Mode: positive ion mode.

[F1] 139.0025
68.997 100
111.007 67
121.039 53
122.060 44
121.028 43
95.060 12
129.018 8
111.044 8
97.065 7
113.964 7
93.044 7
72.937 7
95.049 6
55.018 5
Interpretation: The ion is C6H3O4+. This scan alone may not settle the call. Estimated probability 0.98. Observed at 3.5 min.
Peak assignments: 111.007: C5H3O3+ loss of CO; 68.997: C3HO2+ loss of C3H2O2; 55.018: C3H3O+ loss of C3O3
Ranked candidates for C6H4O5 [M+H-H2O]+: 2-hydroxy-6-oxopyran-4-carboxylic acid, O=C(O)c1cc(O)oc(=O)c1: 5%; 4-hydroxy-6-oxopyran-3-carboxylic acid, O=C(O)c1coc(=O)cc1O: 5%; 4-hydroxy-6-oxopyran-2-carboxylic acid, O=C(O)c1cc(O)cc(=O)o1: 4%; none of these: 86%

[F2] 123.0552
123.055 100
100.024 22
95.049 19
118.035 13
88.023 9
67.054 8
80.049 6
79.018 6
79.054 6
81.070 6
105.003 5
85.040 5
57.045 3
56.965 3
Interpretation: Tentative composition C6H7N2O+. Observed at 3.2 min.

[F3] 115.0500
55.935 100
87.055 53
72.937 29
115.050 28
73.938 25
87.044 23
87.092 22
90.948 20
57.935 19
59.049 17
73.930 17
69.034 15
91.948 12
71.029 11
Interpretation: Ion C4H7N2O2+, likely [M+H]+ of C4H6N2O2; structure open. Some main peaks are unassigned, so the spectrum may be mixed. Observed at 3.4 min.

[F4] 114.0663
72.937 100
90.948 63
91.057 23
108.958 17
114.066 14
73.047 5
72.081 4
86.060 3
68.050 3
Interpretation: The ion is C4H8N3O+. This scan alone may not settle the call. Some main peaks are unassigned, so the spectrum may be mixed. Observed at 3.4 min.

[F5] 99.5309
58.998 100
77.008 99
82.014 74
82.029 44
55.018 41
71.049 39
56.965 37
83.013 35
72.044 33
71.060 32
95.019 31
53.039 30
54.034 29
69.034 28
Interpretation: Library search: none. No formula scored well. Observed at 3.3 min.

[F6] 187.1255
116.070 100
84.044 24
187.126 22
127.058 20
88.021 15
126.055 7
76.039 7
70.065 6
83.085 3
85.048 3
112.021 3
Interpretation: Tentative composition C9H19N2S+. This scan alone may not settle the call. Some main peaks are unassigned, so the spectrum may be mixed. Observed at 3.2 min.

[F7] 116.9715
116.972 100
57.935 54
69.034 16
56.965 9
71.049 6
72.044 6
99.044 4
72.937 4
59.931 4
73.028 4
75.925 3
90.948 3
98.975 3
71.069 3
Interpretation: Reads as inorganic or metal-containing ion. Estimated probability 0.80. Observed at 3.4 min.

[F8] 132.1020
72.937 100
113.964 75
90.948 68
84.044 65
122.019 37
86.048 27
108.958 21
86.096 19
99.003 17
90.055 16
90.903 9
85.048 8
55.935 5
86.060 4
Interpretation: Ion C6H14NO2+, likely [M+H]+ of C6H13NO2; structure open. Some main peaks are unassigned, so the spectrum may be mixed. Observed at 3.3 min.

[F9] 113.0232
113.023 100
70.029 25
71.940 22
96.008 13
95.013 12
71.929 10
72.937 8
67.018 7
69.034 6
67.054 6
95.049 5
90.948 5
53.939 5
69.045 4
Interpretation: Ion C5H5O3+, likely [M+H]+ of C5H4O3; structure open. Observed at 3.4 min.

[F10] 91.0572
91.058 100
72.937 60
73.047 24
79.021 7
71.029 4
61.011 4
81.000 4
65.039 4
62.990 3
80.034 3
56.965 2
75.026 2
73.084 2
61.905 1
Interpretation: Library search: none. No formula scored well. Losses from the precursor: H2O to 73.047. Observed at 3.6 min.

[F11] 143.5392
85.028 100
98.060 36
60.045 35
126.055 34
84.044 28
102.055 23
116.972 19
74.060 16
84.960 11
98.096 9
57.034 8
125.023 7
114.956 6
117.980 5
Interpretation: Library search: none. No formula scored well. Observed at 3.2 min.

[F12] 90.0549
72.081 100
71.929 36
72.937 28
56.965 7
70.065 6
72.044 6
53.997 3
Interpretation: Tentative composition C3H8NO2+. Some main peaks are unassigned, so the spectrum may be mixed. Observed at 3.5 min.

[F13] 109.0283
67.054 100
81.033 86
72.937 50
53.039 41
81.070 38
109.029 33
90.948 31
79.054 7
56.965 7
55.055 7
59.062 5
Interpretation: The ion is C6H5O2+. Observed at 3.2 min.

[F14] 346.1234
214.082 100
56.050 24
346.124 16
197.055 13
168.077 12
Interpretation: [M+H]+ of C13H19N3O8; best candidate, uncertain: 3-(3-amino-3-carboxypropyl)uridine, NC(CCn1c(=O)ccn(C2OC(CO)C(O)C2O)c1=O)C(=O)O. Estimated probability 0.66. Observed at 3.4 min.
Peak assignments: 346.124: C13H20N3O8+ precursor; 214.082: C8H12N3O4+ loss of C5H8O4; 197.055: C8H9N2O4+ loss of C5H11NO4; 168.077: C7H10N3O2+ loss of C6H10O6; 56.050: C3H6N+
Ranked candidates for C13H19N3O8 [M+H]+: 3-(3-amino-3-carboxypropyl)uridine, NC(CCn1c(=O)ccn(C2OC(CO)C(O)C2O)c1=O)C(=O)O: 66%; none of these: 34%

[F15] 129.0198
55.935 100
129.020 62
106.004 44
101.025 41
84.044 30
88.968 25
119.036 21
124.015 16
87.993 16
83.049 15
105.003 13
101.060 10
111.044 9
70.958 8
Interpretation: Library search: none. No formula scored well. Losses from the precursor: CO to 101.025. Observed at 3.2 min.

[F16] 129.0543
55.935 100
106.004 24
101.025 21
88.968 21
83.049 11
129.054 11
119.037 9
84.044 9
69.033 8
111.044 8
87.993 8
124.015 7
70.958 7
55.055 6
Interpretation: Tentative composition C6H9O3+. Some main peaks are unassigned, so the spectrum may be mixed. Observed at 3.7 min.

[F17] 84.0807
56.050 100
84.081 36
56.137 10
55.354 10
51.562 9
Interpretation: The ion is C5H10N+. This scan alone may not settle the call. Estimated probability 0.98. Observed at 3.7 min.
Peak assignments: 84.081: C5H10N+ precursor; 56.050: C3H6N+ loss of C2H4

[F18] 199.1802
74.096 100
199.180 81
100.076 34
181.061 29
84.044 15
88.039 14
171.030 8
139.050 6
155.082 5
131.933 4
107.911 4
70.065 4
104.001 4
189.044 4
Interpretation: Ion C11H23N2O+, likely [M+H]+ of C11H22N2O; structure open. Estimated probability 0.70. Observed at 3.2 min.
Peak assignments: 199.180: C11H23N2O+ precursor; 100.076: C5H10NO+ loss of C6H13N; 84.044: C4H6NO+ loss of C7H17N; 74.096: C4H12N+ loss of C7H11NO
Ranked candidates for C11H22N2O [M+H]+: 3-cyclohexyl-1,1-diethylurea, CCN(CC)C(=O)NC1CCCCC1: 34%; none of these: 66%

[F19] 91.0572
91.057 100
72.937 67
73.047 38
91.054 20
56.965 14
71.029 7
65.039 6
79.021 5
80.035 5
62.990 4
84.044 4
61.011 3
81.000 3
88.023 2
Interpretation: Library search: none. No formula scored well. Losses from the precursor: H2O to 73.047. Observed at 3.2 min.

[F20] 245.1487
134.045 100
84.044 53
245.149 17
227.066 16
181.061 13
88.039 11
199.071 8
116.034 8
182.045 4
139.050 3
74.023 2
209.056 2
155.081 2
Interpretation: Tentative composition C11H21N2O4+. Estimated probability 0.51. Observed at 3.3 min.
Peak assignments: 245.149: C11H21N2O4+ precursor; 134.045: C4H8NO4+ loss of C7H13N; 116.034: C4H6NO3+ loss of C7H15NO; 88.039: C3H6NO2+ loss of C8H15NO2; 84.044: C4H6NO+ loss of C7H15NO3

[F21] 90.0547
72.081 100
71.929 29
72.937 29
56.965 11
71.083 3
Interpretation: Tentative composition C3H8NO2+. Some main peaks are unassigned, so the spectrum may be mixed. Observed at 3.2 min.

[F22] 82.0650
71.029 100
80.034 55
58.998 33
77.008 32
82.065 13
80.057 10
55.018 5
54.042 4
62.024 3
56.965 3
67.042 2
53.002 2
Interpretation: Tentative composition C5H8N+. This scan alone may not settle the call. Some main peaks are unassigned, so the spectrum may be mixed. Observed at 3.4 min.

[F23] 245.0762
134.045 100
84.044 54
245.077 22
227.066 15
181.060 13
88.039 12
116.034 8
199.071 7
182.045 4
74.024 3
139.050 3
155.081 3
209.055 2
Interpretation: Tentatively PyroGlu-Asp, O=C(O)CC(NC(=O)C1CCC(=O)N1)C(=O)O or a related isomer (C9H12N2O6, [M+H]+). Estimated probability 0.67. Observed at 3.3 min.
Peak assignments: 245.077: C9H13N2O6+ precursor; 227.066: C9H11N2O5+ loss of H2O; 199.071: C8H11N2O4+ loss of CH2O2; 182.045: C8H8NO4+ loss of CH5NO2; 181.060: C8H9N2O3+ loss of CH2O2 + H2O; 134.045: C4H8NO4+ loss of C5H5NO2; 116.034: C4H6NO3+ loss of C5H7NO3; 88.039: C3H6NO2+ loss of C6H7NO4; 84.044: C4H6NO+ loss of C5H7NO5
Ranked candidates for C9H12N2O6 [M+H]+: PyroGlu-Asp, O=C(O)CC(NC(=O)C1CCC(=O)N1)C(=O)O: 67%; none of these: 33%

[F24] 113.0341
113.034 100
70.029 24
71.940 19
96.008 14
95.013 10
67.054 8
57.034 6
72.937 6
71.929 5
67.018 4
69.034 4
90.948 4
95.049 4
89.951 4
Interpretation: Ion C4H5N2O2+, likely [M+H]+ of C4H4N2O2; structure open. Observed at 3.4 min.

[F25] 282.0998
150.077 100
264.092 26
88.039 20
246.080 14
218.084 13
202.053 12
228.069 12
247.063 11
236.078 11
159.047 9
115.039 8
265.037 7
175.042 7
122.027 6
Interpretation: Tentative composition C10H20NO6S+. Observed at 3.8 min.

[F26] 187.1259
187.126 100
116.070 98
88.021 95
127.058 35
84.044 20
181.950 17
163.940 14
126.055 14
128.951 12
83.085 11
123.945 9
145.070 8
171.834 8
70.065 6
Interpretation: Tentative composition C9H19N2S+. This spectrum alone may not be enough to confirm it. Observed at 3.6 min.

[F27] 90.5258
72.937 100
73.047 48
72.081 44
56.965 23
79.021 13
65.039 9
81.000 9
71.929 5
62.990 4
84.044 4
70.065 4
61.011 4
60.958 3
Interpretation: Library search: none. No formula scored well. Observed at 3.2 min.

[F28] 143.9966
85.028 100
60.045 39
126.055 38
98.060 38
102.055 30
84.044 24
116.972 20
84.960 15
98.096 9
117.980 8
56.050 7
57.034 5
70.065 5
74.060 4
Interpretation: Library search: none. No formula scored well. Observed at 3.4 min.

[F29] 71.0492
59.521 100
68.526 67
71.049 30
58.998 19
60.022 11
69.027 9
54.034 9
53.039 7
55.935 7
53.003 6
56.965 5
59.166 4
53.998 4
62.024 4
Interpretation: Tentative composition C4H7O+. This scan alone may not settle the call. Some main peaks are unassigned, so the spectrum may be mixed. Observed at 3.6 min.

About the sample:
Source: Homo sapiens
Material: meconium
Method: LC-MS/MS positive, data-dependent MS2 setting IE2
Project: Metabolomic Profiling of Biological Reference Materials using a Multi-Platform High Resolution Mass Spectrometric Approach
Keywords: Metabolomics, Biofluid
